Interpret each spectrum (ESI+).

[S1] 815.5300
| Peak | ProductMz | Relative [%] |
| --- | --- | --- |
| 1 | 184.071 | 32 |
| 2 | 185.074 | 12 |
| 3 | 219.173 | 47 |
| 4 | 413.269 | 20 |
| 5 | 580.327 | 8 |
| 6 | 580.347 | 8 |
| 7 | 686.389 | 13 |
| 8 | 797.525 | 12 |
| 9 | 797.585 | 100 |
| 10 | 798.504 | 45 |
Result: Losses from the precursor: NH3 to 798.504, H2O to 797.525. Retention time: 307 s.

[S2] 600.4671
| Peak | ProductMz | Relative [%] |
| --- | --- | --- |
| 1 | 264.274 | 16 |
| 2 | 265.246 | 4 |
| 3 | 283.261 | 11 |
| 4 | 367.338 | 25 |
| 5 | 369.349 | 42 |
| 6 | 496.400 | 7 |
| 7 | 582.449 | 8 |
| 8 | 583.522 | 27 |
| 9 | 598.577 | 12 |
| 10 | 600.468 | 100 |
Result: Ion formula probably C30H66NO10+. The call may need more than this one scan. Retention time: 318 s.

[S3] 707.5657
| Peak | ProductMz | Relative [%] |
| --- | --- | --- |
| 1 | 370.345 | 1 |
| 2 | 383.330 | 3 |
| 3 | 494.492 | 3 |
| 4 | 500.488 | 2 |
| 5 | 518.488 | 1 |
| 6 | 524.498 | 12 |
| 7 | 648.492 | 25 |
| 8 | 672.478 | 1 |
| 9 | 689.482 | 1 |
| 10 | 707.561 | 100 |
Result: Ranked ion formulas (unconfirmed): C38H80N2O7P+ 0.10. Losses from the precursor: C3H9N to 648.492. Retention time: 320 s.

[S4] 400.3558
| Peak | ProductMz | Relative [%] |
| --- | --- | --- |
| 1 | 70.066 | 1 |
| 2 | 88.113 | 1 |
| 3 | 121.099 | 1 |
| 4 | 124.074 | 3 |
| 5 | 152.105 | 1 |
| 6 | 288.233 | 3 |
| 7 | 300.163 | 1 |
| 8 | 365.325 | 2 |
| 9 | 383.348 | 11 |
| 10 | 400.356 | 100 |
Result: Low-mass fragments fit 88.113 C5H14N+, 70.066 C4H8N+. Retention time: 336 s.

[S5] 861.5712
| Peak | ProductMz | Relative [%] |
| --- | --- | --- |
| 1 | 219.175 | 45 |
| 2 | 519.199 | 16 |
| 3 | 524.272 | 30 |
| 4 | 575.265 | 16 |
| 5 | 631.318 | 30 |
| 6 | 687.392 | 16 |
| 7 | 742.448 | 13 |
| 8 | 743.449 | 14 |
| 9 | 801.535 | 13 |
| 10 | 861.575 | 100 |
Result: Unassigned. Retention time: 345 s.

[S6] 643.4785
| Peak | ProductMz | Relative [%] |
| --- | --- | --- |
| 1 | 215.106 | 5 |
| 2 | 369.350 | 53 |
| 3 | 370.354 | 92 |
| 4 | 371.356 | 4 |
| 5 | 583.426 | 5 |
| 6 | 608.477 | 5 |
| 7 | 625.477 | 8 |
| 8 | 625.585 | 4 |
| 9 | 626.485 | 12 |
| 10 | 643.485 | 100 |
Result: Ranked ion formulas (unconfirmed): C42H63N2O3+ 0.37. Retention time: 347 s.

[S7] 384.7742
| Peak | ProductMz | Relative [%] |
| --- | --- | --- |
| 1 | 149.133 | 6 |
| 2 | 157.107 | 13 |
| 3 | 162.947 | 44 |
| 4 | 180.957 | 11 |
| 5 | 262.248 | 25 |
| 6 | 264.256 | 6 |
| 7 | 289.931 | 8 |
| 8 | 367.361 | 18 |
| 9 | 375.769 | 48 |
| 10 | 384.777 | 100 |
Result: Low-mass fragments fit 149.133 C11H17+. Retention time: 363 s.

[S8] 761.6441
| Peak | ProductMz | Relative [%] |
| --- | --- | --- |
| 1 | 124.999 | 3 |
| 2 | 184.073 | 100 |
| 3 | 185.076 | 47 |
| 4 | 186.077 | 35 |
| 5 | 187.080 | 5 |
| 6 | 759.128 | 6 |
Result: Ion formula probably C43H90N2O6P+. A better scan would help confirm this. Confidence 0.51. Retention time: 377 s.
Peak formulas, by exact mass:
  184.073 = C5H15NO4P+

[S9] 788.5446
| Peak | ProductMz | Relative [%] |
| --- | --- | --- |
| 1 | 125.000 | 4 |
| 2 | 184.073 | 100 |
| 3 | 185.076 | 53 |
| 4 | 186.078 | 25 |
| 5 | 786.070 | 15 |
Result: Likely the lipid PS 36:2 (C42H78NO10P, [M+H]+). A better scan would help confirm this. Confidence 0.78. Retention time: 417 s.
Peak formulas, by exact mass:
  125.000 = C2H6O4P+
  184.073 = C5H15NO4P+

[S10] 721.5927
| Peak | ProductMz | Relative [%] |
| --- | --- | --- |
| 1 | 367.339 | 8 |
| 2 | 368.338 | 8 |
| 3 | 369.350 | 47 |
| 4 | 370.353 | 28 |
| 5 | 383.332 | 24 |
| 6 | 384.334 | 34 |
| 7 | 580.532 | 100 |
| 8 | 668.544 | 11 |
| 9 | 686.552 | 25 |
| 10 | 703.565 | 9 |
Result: Ion formula probably C47H78NO4+. The selected precursor is its M+1 isotope peak. Confidence 0.76. Retention time: 451 s.

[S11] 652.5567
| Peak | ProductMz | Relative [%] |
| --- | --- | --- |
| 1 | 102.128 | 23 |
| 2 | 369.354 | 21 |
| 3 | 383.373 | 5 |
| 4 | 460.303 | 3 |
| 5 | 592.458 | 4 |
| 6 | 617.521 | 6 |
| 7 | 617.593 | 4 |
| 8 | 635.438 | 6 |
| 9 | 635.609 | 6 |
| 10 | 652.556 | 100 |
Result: Losses from the precursor: H2O + NH3 to 617.521. Low-mass fragments fit 102.128 C6H16N+. Retention time: 454 s.

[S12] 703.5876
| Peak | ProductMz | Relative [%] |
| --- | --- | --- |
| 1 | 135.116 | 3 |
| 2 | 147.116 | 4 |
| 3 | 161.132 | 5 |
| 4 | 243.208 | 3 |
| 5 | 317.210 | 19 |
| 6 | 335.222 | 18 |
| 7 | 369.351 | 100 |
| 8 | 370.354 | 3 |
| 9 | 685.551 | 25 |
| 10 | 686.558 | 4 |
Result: Ion formula probably C47H76NO3+. The selected precursor is its M+1 isotope peak. Confidence 0.53. Retention time: 474 s.

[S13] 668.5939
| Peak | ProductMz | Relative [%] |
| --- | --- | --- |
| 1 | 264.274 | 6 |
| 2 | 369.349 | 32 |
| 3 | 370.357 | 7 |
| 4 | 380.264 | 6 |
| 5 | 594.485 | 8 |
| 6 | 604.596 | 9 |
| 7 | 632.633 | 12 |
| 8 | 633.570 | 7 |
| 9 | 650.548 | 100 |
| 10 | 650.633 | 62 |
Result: The ion is C42H79NNaO3+. Another ion of the same compound would help confirm this. Retention time: 492 s.

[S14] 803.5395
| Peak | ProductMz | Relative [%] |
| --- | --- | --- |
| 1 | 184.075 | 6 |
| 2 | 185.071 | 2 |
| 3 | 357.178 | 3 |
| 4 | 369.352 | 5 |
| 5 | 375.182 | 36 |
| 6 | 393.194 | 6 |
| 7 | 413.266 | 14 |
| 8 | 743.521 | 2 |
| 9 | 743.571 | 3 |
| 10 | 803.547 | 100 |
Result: Ion formula probably C48H76NaO8+. A better scan would help confirm this. Confidence 0.69. Retention time: 524 s.
Peak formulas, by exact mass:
  375.182 = C21H27O6+
  393.194 = C21H29O7+
  743.521 = C46H72NaO6+ (C2H4O2 lost)
  803.547 = C48H76NaO8+ (precursor)

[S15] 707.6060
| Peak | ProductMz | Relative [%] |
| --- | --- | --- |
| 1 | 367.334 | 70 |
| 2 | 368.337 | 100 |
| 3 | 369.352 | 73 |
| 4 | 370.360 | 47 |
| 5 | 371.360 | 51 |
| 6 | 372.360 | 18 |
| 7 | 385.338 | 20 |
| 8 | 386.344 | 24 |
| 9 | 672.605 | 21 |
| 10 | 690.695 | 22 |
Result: Ion formula probably C46H79N2O3+. Another ion of the same compound would help confirm this. Confidence 0.56. Retention time: 535 s.
Peak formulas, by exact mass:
  369.352 = C27H45+
  386.344 = C26H44NO+

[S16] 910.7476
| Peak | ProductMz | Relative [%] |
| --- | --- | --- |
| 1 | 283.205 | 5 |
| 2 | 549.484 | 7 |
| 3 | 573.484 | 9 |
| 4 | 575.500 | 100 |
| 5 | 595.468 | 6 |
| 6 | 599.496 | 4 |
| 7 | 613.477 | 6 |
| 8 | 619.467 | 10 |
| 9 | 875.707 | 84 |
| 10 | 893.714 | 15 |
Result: Ion C57H100NO7+, likely [M+NH4]+ of C57H96O7; structure open. Class: Glycerolipids. Confidence 0.90. Retention time: 537 s.
Peak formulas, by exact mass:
  283.205 = C20H27O+
  549.484 = C35H65O4+
  573.484 = C37H65O4+
  575.500 = C37H67O4+
  595.468 = C39H63O4+
  875.707 = C57H95O6+ (H2O + NH3 lost)
  893.714 = C57H97O7+ (NH3 lost)

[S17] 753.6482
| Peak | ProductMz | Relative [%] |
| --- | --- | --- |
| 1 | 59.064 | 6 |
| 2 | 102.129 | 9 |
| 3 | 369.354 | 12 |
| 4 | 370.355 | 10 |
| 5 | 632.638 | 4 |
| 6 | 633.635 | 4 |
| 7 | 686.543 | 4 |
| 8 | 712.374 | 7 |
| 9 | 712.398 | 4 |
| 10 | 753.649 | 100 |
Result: Low-mass fragments fit 102.129 C6H16N+. Retention time: 538 s.

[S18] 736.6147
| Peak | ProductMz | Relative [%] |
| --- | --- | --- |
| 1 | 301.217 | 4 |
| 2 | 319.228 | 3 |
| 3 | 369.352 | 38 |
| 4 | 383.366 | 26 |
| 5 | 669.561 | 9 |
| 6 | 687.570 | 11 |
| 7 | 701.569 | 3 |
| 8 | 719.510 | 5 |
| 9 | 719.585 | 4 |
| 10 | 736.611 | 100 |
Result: Ranked ion formulas (unconfirmed): C43H82N3O6+ 0.25. Retention time: 542 s.

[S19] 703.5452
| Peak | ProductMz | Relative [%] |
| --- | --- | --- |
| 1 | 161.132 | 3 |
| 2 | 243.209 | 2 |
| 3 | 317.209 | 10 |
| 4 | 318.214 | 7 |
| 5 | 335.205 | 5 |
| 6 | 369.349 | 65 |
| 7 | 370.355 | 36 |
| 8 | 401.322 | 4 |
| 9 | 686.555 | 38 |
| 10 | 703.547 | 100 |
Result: Ion formula probably C45H76KO3+. Another ion of the same compound would help confirm this. Retention time: 548 s.

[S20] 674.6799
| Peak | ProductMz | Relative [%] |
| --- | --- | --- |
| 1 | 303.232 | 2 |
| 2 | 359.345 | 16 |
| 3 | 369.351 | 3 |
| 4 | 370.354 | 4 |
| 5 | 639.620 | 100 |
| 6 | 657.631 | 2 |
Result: Reads as inorganic or metal-containing ion. Confidence 0.80. Retention time: 560 s.

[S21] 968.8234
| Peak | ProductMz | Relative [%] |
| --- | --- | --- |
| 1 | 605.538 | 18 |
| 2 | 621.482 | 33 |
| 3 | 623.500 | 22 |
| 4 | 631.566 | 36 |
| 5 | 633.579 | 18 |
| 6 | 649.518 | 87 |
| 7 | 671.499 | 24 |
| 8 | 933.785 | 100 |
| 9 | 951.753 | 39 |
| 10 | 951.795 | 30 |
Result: Ion formula probably C61H110NO7+. Confidence 0.56. Retention time: 588 s.
Peak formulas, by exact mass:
  623.500 = C41H67O4+
  631.566 = C41H75O4+
  633.579 = C41H77O4+
  933.785 = C61H105O6+ (H2O + NH3 lost)
  951.795 = C61H107O7+ (NH3 lost)

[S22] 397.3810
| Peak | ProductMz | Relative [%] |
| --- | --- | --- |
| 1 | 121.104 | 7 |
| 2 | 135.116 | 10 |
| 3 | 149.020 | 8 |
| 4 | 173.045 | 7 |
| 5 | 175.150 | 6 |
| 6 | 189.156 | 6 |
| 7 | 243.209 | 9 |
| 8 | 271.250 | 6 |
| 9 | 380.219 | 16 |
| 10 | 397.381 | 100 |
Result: Ion formula probably C29H49+. Retention time: 590 s.

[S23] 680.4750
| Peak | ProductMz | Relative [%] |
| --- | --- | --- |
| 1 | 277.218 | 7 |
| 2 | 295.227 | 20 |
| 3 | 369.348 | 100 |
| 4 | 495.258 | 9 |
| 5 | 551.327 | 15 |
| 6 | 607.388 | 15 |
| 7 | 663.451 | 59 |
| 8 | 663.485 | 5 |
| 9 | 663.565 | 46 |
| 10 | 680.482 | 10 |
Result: Tentatively Tris(2,4-di-tert-butylphenyl)phosphate, CC(C)(C)c1ccc(OP(=O)(Oc2ccc(C(C)(C)C)cc2C(C)(C)C)Oc2ccc(C(C)(C)C)cc2C(C)(C)C)c(C(C)(C)C)c1 or a related isomer (C42H63O4P, [M+NH4]+). Confidence 0.61. Retention time: 594 s.
Possible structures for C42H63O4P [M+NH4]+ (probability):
  41% Tris(2,4-di-tert-butylphenyl)phosphate, CC(C)(C)c1ccc(OP(=O)(Oc2ccc(C(C)(C)C)cc2C(C)(C)C)Oc2ccc(C(C)(C)C)cc2C(C)(C)C)c(C(C)(C)C)c1
  4% tris(3,5-ditert-butylphenyl) phosphate, CC(C)(C)c1cc(OP(=O)(Oc2cc(C(C)(C)C)cc(C(C)(C)C)c2)Oc2cc(C(C)(C)C)cc(C(C)(C)C)c2)cc(C(C)(C)C)c1
  55% none of these
Peak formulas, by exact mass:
  369.348 = C27H45+
  551.327 = C34H48O4P+
  607.388 = C38H56O4P+ (C4H11N lost)
  663.451 = C42H64O4P+ (NH3 lost)
  680.482 = C42H67NO4P+ (precursor)

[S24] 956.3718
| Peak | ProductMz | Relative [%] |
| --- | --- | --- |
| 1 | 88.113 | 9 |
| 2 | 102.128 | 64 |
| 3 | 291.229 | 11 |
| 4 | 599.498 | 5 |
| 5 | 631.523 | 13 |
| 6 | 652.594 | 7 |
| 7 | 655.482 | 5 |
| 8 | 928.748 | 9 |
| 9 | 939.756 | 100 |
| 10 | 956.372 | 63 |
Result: Low-mass fragments fit 102.128 C6H16N+, 88.113 C5H14N+. Retention time: 616 s.

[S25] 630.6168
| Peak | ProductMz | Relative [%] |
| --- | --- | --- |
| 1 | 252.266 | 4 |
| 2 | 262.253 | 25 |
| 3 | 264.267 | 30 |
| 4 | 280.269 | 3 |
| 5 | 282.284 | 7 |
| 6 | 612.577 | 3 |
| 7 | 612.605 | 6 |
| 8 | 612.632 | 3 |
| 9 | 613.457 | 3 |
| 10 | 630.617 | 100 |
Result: The ion is C42H80NO2+. Class: Sphingolipids. A better scan would help confirm this. Confidence 0.98. Retention time: 622 s.
Peak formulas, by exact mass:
  262.253 = C18H32N+
  264.267 = C18H34N+
  612.605 = C42H78NO+ (H2O lost)
  630.617 = C42H80NO2+ (precursor)

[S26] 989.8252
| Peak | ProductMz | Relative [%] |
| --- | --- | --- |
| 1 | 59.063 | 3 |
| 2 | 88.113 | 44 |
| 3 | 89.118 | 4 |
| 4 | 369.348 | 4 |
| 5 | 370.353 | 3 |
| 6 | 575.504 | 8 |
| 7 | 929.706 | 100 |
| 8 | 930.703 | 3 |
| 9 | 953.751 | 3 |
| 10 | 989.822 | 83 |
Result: Ion formula probably C63H109N2O6+. Another ion of the same compound would help confirm this. Retention time: 624 s.

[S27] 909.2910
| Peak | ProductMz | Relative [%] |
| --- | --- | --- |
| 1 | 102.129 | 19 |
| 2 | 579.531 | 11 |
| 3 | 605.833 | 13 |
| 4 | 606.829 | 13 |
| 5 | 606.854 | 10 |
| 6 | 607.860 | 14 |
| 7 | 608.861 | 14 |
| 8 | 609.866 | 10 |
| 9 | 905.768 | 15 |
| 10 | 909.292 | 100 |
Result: Low-mass fragments fit 102.129 C6H16N+. Retention time: 633 s.

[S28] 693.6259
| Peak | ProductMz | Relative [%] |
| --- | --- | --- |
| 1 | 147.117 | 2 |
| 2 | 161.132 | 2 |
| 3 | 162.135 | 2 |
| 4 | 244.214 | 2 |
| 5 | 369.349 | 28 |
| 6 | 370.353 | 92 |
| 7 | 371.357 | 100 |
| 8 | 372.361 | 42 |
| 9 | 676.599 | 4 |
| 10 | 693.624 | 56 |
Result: Ranked ion formulas (unconfirmed): C46H81N2O2+ 0.39. Retention time: 640 s.

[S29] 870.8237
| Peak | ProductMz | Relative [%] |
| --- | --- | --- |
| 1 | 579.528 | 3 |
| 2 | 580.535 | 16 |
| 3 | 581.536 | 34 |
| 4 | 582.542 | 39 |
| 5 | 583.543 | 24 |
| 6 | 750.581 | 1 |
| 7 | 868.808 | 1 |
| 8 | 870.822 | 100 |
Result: Ion formula probably C57H108NO4+. Another ion of the same compound would help confirm this. Confidence 0.68. Retention time: 659 s.
Peak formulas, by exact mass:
  582.542 = C36H72NO4+
  583.543 = C40H71O2+
  870.822 = C57H108NO4+ (precursor)

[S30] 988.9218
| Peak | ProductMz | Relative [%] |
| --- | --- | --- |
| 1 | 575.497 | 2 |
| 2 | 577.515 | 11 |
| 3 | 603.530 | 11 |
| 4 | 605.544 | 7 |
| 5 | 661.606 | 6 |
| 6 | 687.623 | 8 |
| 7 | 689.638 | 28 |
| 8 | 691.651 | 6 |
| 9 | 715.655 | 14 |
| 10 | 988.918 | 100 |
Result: The ion is C63H122NO6+. Class: Glycerolipids. Confidence 1.00. Retention time: 697 s.
Peak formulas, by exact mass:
  577.515 = C37H69O4+
  603.530 = C39H71O4+
  687.623 = C45H83O4+
  715.655 = C47H87O4+
  988.918 = C63H122NO6+ (precursor)

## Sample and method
Organism: Rattus norvegicus
Feeding state: Fast
Method: reversed phase LC-QTOF
Genotype: low capacity runner
Treatment: caloric restriction 40%
Material: plasma
Time: 52 weeks of diet
Title: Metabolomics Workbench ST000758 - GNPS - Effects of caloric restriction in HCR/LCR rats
